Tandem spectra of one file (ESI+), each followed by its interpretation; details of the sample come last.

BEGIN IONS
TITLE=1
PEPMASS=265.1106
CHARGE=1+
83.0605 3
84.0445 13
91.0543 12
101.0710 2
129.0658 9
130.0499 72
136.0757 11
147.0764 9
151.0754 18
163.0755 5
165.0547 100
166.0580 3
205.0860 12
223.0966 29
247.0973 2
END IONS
Best ion formula, uncertain: C11H21O5S+. Another ion of the same compound would help confirm this. RT = 187 s

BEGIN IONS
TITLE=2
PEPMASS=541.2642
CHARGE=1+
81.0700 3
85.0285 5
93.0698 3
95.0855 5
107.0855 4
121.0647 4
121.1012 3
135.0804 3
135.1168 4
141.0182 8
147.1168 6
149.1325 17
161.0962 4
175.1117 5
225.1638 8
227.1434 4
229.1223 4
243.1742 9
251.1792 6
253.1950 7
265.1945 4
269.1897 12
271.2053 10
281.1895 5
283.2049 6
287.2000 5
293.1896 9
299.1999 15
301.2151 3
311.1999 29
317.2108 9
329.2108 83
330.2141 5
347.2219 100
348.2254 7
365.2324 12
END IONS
Tentatively CC12CCC(OC3OC(C(=O)O)C(O)C(O)C3O)CC1CCC1C2C(=O)CC2(C)C1CCC2(O)C(=O)CO or a related isomer (C27H40O11, [M+H]+). Class: Steroids and steroid derivatives. RT = 194 s.
Ranked candidates for C27H40O11 [M+H]+: 0.33 CC12CCC(OC3OC(C(=O)O)C(O)C(O)C3O)CC1CCC1C2C(=O)CC2(C)C1CCC2(O)C(=O)CO; 0.23 CC12CCC(O)CC1CCC1C2C(=O)CC2(C)C1CCC2(O)C(=O)COC1OC(C(=O)O)C(O)C(O)C1O; 0.44 something else
Peaks: m/z 85.0285 C4H5O2+; m/z 95.0855 C7H11+; m/z 141.0182 C6H5O4+; m/z 147.1168 C11H15+; m/z 149.1325 C11H17+; m/z 175.1117 C12H15O+; m/z 225.1638 C17H21+; m/z 227.1434 C16H19O+; m/z 243.1742 C17H23O+; m/z 251.1792 C19H23+; m/z 253.1950 C19H25+; m/z 265.1945 C20H25+; m/z 269.1897 C19H25O+; m/z 271.2053 C19H27O+; m/z 281.1895 C20H25O+; m/z 283.2049 C20H27O+; m/z 287.2000 C19H27O2+; m/z 293.1896 C21H25O+; m/z 299.1999 C20H27O2+; m/z 311.1999 C21H27O2+; m/z 317.2108 C20H29O3+; m/z 329.2108 C21H29O3+; m/z 347.2219 C21H31O4+; m/z 365.2324 C21H33O5+

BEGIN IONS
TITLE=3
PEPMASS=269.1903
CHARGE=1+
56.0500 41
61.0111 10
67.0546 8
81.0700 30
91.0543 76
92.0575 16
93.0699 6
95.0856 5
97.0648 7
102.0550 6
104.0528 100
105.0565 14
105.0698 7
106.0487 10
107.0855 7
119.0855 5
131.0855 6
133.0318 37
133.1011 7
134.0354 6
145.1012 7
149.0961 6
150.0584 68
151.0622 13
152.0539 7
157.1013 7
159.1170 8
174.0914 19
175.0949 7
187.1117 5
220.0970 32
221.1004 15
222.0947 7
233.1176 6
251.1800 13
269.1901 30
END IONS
Best ion formula, uncertain: C19H25O+. May be an in-source fragment. Some main peaks are unassigned, so the spectrum may be mixed. RT = 187 s

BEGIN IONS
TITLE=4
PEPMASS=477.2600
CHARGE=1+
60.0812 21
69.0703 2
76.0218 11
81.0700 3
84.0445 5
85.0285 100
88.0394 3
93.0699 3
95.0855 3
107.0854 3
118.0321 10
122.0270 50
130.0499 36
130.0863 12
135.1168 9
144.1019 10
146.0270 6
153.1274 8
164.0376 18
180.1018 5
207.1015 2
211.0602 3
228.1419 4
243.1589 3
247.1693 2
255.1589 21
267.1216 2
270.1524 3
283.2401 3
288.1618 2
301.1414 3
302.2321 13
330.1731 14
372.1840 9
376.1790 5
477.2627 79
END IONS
Ion C22H41N2O7S+, likely [M+H]+ of C22H40N2O7S; structure open. RT = 191 s.
Peaks: m/z 60.0812 C3H10N+; m/z 76.0218 C2H6NS+; m/z 84.0445 C4H6NO+; m/z 85.0285 C4H5O2+; m/z 118.0321 C4H8NOS+; m/z 122.0270 C3H8NO2S+; m/z 130.0499 C5H8NO3+; m/z 130.0863 C6H12NO2+; m/z 135.1168 C10H15+; m/z 144.1019 C7H14NO2+; m/z 146.0270 C5H8NO2S+; m/z 153.1274 C10H17O+; m/z 164.0376 C5H10NO3S+; m/z 180.1018 C10H14NO2+; m/z 255.1589 C14H23O4+; m/z 302.2321 C16H32NO4+; m/z 330.1731 C16H28NO4S+; m/z 372.1840 C18H30NO5S+; m/z 376.1790 C17H30NO6S+; m/z 477.2627 precursor

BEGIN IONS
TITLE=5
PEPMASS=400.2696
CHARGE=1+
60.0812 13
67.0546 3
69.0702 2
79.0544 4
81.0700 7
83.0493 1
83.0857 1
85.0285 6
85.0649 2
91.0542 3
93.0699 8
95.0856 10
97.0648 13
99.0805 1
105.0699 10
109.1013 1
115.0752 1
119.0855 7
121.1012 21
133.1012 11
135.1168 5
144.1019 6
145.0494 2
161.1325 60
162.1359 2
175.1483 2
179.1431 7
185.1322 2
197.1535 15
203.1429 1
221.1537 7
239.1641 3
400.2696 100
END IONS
A weak lead: CAR 14:2;O2, C21H37NO6, [M+H]+. RT = 187 s.
Peaks: m/z 60.0812 C3H10N+; m/z 67.0546 C5H7+; m/z 79.0544 C6H7+; m/z 81.0700 C6H9+; m/z 85.0285 C4H5O2+; m/z 91.0542 C7H7+; m/z 93.0699 C7H9+; m/z 95.0856 C7H11+; m/z 97.0648 C6H9O+; m/z 105.0699 C8H9+; m/z 119.0855 C9H11+; m/z 121.1012 C9H13+; m/z 133.1012 C10H13+; m/z 135.1168 C10H15+; m/z 144.1019 C7H14NO2+; m/z 161.1325 C12H17+; m/z 179.1431 C12H19O+; m/z 197.1535 C12H21O2+; m/z 221.1537 C14H21O2+; m/z 239.1641 C14H23O3+; m/z 400.2696 precursor

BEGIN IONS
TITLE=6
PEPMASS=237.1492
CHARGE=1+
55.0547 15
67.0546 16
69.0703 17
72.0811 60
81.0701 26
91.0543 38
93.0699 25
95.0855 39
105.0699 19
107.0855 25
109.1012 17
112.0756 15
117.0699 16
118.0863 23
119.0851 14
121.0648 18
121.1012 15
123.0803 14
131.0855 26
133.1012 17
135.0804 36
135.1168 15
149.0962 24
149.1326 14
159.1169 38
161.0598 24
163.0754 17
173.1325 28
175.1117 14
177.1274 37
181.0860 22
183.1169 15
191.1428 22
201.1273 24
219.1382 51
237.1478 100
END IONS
The ion is C14H21O3+. RT = 194 s.
Peaks: m/z 55.0547 C4H7+; m/z 67.0546 C5H7+; m/z 69.0703 C5H9+; m/z 81.0701 C6H9+; m/z 91.0543 C7H7+; m/z 93.0699 C7H9+; m/z 95.0855 C7H11+; m/z 105.0699 C8H9+; m/z 107.0855 C8H11+; m/z 109.1012 C8H13+; m/z 117.0699 C9H9+; m/z 119.0851 C9H11+; m/z 121.0648 C8H9O+; m/z 121.1012 C9H13+; m/z 123.0803 C8H11O+; m/z 131.0855 C10H11+; m/z 133.1012 C10H13+; m/z 135.0804 C9H11O+; m/z 135.1168 C10H15+; m/z 149.0962 C10H13O+ loss of C4H8O2; m/z 149.1326 C11H17+ loss of C3H4O3; m/z 159.1169 C12H15+ loss of C2H6O3; m/z 163.0754 C10H11O2+ loss of C4H10O; m/z 173.1325 C13H17+ loss of CH2O2 + H2O; m/z 175.1117 C12H15O+ loss of C2H6O2; m/z 177.1274 C12H17O+ loss of C2H4O2; m/z 181.0860 C10H13O3+ loss of C4H8; m/z 183.1169 C14H15+ loss of 3 H2O; m/z 191.1428 C13H19O+ loss of CH2O2; m/z 201.1273 C14H17O+ loss of 2 H2O; m/z 219.1382 C14H19O2+ loss of H2O; m/z 237.1478 precursor

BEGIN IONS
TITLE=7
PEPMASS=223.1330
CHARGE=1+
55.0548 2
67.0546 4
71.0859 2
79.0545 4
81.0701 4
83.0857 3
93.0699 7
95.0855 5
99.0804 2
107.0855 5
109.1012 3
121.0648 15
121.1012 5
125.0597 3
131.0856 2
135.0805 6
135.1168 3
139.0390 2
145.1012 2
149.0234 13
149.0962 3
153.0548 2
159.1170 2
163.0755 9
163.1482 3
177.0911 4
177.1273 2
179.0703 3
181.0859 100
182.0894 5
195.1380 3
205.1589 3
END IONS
Ion C13H19O3+, likely [M+H]+ of C13H18O3; structure open. RT = 192 s.
Peaks: m/z 81.0701 C6H9+; m/z 93.0699 C7H9+; m/z 95.0855 C7H11+; m/z 107.0855 C8H11+; m/z 121.0648 C8H9O+; m/z 121.1012 C9H13+; m/z 135.0805 C9H11O+ loss of C4H8O2; m/z 163.0755 C10H11O2+ loss of C3H8O; m/z 181.0859 C10H13O3+ loss of C3H6

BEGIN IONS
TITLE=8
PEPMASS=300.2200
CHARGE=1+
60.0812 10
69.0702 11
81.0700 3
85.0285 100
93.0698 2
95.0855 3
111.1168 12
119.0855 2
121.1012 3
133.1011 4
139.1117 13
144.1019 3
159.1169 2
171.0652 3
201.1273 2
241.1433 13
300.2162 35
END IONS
Fragments with one fitting formula: 111.1168 C8H15+, 85.0285 C4H5O2+, 69.0702 C5H9+, 60.0812 C3H10N+. Commonly read as 85.0285 (the acylcarnitine marker), though other structures fit. RT = 190 s

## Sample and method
Sample origin: Homo sapiens
Instrument: Q Exactive
Study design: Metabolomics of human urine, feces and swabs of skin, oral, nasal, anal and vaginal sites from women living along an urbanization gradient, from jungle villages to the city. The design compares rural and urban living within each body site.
Material: urine
Clinical group: healthy
Extract: methanol
Method: C18 positive ESI, Q Exactive
Data set: Amerindians UrbanizationGradient
Keywords: feces, urine, skin, urban
